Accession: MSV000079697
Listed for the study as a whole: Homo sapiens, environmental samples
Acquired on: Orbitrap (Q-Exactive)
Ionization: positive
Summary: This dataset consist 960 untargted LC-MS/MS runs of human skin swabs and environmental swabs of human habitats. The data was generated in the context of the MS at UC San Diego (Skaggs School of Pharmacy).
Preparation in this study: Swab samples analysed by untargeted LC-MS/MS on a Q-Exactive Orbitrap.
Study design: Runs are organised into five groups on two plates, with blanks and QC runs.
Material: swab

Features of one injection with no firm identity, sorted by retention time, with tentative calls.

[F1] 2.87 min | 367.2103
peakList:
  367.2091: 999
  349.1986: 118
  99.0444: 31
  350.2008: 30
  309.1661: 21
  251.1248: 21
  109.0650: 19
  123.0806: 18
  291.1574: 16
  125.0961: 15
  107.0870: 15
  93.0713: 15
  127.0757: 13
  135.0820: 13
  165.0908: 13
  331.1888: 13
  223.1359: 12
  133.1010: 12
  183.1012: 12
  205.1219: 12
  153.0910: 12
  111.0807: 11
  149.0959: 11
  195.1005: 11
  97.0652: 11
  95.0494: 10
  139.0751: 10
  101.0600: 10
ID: Neutral losses: 2 H2O to 331.1888. Fragments with one fitting formula: 149.0959 C10H13O+, 133.1010 C10H13+, 127.0757 C7H11O2+, 111.0807 C7H11O+, 109.0650 C7H9O+, 101.0600 C5H9O2+, 99.0444 C5H7O2+, 97.0652 C6H9O+, 95.0494 C6H7O+. Formula: undetermined. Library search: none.

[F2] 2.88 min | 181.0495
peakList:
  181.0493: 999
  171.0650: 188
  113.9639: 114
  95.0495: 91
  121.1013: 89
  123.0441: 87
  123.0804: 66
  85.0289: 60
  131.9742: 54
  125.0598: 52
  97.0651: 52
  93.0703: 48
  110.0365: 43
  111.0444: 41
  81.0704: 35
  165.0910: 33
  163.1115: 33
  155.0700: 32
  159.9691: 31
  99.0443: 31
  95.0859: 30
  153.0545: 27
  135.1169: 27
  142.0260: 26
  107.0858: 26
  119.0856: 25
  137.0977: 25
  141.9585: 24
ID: The ion is C9H9O4+. May be an in-source fragment.

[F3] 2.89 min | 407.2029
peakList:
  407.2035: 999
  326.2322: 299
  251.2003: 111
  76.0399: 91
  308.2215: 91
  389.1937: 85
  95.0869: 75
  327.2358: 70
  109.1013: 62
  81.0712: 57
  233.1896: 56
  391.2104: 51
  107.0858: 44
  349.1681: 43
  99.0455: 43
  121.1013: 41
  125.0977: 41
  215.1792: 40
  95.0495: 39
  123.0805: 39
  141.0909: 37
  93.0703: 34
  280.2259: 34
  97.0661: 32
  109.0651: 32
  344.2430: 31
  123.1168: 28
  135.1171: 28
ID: Ion formula probably C20H32NaO7+. A better scan would help confirm this.
